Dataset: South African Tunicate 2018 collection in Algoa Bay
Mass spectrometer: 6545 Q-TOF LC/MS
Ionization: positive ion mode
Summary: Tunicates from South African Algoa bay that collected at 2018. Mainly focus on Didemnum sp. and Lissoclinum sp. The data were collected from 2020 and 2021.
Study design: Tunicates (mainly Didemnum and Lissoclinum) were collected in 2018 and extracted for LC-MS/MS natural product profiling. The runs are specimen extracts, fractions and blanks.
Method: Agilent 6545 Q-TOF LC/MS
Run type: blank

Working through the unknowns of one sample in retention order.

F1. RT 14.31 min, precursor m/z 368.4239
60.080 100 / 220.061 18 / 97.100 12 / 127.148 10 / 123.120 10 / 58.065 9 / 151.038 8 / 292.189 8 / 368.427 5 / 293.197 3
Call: Tentatively docosyl(trimethyl)azanium, CCCCCCCCCCCCCCCCCCCCCC[N+](C)(C)C or a related isomer (C25H54N, [M]+). Class: Organonitrogen compounds. A better scan would help confirm this.
Candidates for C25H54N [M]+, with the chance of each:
- docosyl(trimethyl)azanium, CCCCCCCCCCCCCCCCCCCCCC[N+](C)(C)C (68%)
- other (32%)
Annotated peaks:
- 58.065 C3H8N+
- 60.080 C3H10N+
- 97.100 C7H13+
- 127.148 C9H19+
- 368.427 precursor

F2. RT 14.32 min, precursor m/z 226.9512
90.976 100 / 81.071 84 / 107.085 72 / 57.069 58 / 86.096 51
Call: No formula scored well. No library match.

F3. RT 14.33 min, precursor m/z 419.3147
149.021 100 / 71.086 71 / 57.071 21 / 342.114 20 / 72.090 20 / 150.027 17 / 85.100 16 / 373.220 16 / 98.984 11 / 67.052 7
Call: The ion is C26H43O4+. A better scan would help confirm this. Some main peaks are unassigned, so the spectrum may be mixed.

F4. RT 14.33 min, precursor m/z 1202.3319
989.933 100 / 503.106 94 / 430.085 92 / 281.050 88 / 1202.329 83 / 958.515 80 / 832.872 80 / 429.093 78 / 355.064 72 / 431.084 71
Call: Reads as siloxane background ion. A better scan would help confirm this.

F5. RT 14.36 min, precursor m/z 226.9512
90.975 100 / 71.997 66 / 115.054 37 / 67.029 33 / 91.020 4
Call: No formula scored well. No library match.

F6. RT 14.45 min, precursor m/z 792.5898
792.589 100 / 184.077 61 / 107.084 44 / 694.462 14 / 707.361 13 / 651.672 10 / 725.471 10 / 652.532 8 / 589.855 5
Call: Ion formula probably C46H83NO7P+.

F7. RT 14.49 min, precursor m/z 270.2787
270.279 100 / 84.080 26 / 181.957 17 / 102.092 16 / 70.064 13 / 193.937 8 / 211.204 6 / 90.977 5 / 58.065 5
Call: Ion formula probably C17H36NO+.
Candidates, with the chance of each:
- dodecyl-[(E)-3-hydroxyprop-1-enyl]-dimethylazanium, CCCCCCCCCCCC[N+](C)(C)C=CCO as [M]+ (9%)
- 4-(6-methylundecan-6-yloxy)piperidine, CCCCCC(C)(CCCCC)OC1CCNCC1 as [M+H]+ (4%)
- other (87%)
Annotated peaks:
- 58.065 C3H8N+
- 70.064 C4H8N+
- 84.080 C5H10N+ (loss of C12H26O)
- 211.204 C14H27O+ (loss of C3H9N)
- 270.279 precursor

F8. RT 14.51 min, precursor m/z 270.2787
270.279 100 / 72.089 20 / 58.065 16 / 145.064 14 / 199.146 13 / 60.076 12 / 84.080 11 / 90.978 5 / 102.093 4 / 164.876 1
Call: Ion formula probably C17H36NO+.

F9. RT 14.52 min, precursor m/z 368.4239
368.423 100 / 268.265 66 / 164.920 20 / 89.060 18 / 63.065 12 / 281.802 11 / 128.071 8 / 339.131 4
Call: Ion formula probably C25H54N+. A better scan would help confirm this. Some main peaks are unassigned, so the spectrum may be mixed.

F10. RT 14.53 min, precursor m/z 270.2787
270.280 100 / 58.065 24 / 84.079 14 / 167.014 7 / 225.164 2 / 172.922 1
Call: Ion formula probably C17H36NO+.
Annotated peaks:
- 58.065 C3H8N+
- 270.280 precursor

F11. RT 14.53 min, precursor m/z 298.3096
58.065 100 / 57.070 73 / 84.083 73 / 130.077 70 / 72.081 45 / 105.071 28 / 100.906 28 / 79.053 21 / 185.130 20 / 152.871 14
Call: The ion is C19H40NO+.

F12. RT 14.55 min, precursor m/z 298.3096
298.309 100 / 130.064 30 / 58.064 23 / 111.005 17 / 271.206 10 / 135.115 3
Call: Ion formula probably C19H40NO+. A better scan would help confirm this.

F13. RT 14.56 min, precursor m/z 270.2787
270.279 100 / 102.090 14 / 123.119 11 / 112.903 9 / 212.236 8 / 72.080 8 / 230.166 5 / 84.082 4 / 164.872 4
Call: Ion formula probably C17H36NO+.

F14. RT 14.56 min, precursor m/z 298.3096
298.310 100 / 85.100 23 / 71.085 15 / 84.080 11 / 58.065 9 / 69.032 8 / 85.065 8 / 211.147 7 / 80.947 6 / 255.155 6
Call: Ion C19H40NO+, likely [M+H]+ of C19H39NO; structure open.

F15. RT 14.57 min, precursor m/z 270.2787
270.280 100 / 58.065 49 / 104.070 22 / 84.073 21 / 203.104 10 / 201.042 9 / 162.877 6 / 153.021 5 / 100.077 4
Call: The ion is C17H36NO+. A better scan would help confirm this.

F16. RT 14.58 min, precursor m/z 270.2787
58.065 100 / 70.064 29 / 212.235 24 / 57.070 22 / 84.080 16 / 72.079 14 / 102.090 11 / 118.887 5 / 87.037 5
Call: Ion C17H36NO+, likely [M+H]+ of C17H35NO; structure open. A better scan would help confirm this.
Annotated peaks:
- 57.070 C4H9+
- 58.065 C3H8N+
- 70.064 C4H8N+
- 84.080 C5H10N+ (loss of C12H26O)

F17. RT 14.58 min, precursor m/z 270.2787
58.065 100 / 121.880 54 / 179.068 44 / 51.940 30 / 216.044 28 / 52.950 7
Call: The ion is C17H36NO+. A better scan would help confirm this. Some main peaks are unassigned, so the spectrum may be mixed.

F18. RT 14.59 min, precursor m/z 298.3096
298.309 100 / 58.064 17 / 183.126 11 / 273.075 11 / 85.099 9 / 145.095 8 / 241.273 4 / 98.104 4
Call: Ion formula probably C19H40NO+.

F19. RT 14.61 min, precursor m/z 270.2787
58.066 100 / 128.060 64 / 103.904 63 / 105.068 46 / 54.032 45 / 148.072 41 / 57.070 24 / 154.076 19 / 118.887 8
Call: Ion formula probably C17H36NO+. Some main peaks are unassigned, so the spectrum may be mixed.

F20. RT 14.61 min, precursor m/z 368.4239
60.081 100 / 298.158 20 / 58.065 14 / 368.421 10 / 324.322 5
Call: Ion formula probably C25H54N+. A better scan would help confirm this.
Candidates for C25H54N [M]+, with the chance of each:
- docosyl(trimethyl)azanium, CCCCCCCCCCCCCCCCCCCCCC[N+](C)(C)C (30%)
- methyltrioctylammonium, CCCCCCCC[N+](C)(CCCCCCCC)CCCCCCCC (5%)
- other (65%)
Annotated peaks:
- 58.065 C3H8N+
- 60.081 C3H10N+
- 368.421 precursor

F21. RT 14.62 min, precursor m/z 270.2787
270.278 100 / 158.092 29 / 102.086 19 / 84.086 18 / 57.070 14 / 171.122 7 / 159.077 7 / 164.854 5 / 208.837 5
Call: Ion formula probably C17H36NO+. A better scan would help confirm this.

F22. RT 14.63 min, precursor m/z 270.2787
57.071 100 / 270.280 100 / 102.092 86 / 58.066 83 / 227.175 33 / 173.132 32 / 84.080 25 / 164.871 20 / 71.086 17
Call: Ion C17H36NO+, likely [M]+ of C17H36NO; structure open.
Candidates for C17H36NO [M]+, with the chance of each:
- dodecyl-[(E)-3-hydroxyprop-1-enyl]-dimethylazanium, CCCCCCCCCCCC[N+](C)(C)C=CCO (27%)
- dodecyl-dimethyl-(oxiran-2-ylmethyl)azanium, CCCCCCCCCCCC[N+](C)(C)CC1CO1 (10%)
- dodecyl-dimethyl-(2-oxopropyl)azanium, CCCCCCCCCCCC[N+](C)(C)CC(C)=O (4%)
- other (59%)
Annotated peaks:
- 57.071 C4H9+
- 58.066 C3H8N+
- 71.086 C5H11+ (loss of C12H25NO)
- 84.080 C5H10N+ (loss of C12H26O)
- 102.092 C5H12NO+ (loss of C12H24)
- 270.280 precursor

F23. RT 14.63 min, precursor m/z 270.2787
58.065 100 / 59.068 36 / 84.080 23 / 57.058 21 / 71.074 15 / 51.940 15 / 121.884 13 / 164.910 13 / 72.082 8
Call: Ion C17H36NO+, likely [M]+ of C17H36NO; structure open. A better scan would help confirm this.
Candidates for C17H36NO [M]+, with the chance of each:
- dodecyl-[(E)-3-hydroxyprop-1-enyl]-dimethylazanium, CCCCCCCCCCCC[N+](C)(C)C=CCO (24%)
- dodecyl-dimethyl-(oxiran-2-ylmethyl)azanium, CCCCCCCCCCCC[N+](C)(C)CC1CO1 (9%)
- dodecyl-dimethyl-(2-oxopropyl)azanium, CCCCCCCCCCCC[N+](C)(C)CC(C)=O (3%)
- other (64%)
Annotated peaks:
- 58.065 C3H8N+
- 72.082 C4H10N+ (loss of C13H26O)

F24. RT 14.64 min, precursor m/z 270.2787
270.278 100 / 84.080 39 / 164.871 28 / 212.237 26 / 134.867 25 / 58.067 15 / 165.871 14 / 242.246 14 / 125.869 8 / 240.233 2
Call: Ion formula probably C17H36NO+.

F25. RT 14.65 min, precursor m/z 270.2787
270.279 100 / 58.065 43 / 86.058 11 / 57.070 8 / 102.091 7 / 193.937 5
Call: Ion C17H36NO+, likely [M+H]+ of C17H35NO; structure open.
Annotated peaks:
- 57.070 C4H9+
- 58.065 C3H8N+
- 102.091 C5H12NO+ (loss of C12H24)
- 270.279 precursor

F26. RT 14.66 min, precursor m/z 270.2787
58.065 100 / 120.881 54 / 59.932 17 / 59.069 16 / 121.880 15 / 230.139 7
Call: The ion is C17H36NO+. A better scan would help confirm this. Some main peaks are unassigned, so the spectrum may be mixed.

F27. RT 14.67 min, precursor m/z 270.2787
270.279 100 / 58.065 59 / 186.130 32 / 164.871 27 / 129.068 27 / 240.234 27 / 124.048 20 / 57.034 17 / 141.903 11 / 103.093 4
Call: The ion is C17H36NO+. A better scan would help confirm this.

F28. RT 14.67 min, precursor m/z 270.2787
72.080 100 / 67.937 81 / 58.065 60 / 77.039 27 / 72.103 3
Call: Ion formula probably C17H36NO+. A better scan would help confirm this.
Annotated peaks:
- 58.065 C3H8N+
- 72.080 C4H10N+ (loss of C13H26O)

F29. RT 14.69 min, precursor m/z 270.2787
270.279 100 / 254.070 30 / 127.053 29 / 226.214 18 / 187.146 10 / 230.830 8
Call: The ion is C17H36NO+. A better scan would help confirm this.

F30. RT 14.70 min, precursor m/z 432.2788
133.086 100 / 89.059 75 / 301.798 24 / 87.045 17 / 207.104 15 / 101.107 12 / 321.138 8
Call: Likely Nonaethylene glycol, OCCOCCOCCOCCOCCOCCOCCOCCOCCO or a close isomer (C18H38O10, [M+NH4]+). Class: Organooxygen compounds.
Candidates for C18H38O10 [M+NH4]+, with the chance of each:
- Nonaethylene glycol, OCCOCCOCCOCCOCCOCCOCCOCCOCCO (37%)
- other (63%)
Annotated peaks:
- 89.059 C4H9O2+
- 133.086 C6H13O3+

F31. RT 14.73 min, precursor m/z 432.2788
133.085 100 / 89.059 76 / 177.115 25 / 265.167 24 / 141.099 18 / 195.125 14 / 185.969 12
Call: The ion is C18H42NO10+. A better scan would help confirm this.

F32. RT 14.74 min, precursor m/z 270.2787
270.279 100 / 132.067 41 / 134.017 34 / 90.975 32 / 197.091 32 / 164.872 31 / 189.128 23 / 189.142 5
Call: Ion formula probably C17H36NO+. A better scan would help confirm this. Some main peaks are unassigned, so the spectrum may be mixed.

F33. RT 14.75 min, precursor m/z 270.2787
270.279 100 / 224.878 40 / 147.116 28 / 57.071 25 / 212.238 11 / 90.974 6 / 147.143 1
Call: Ion formula probably C17H36NO+.

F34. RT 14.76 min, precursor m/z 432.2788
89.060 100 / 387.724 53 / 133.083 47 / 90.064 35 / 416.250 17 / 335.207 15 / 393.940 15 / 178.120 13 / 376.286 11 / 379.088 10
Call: Likely Nonaethylene glycol, OCCOCCOCCOCCOCCOCCOCCOCCOCCO or a close isomer (C18H38O10, [M+NH4]+). Some main peaks are unassigned, so the spectrum may be mixed.
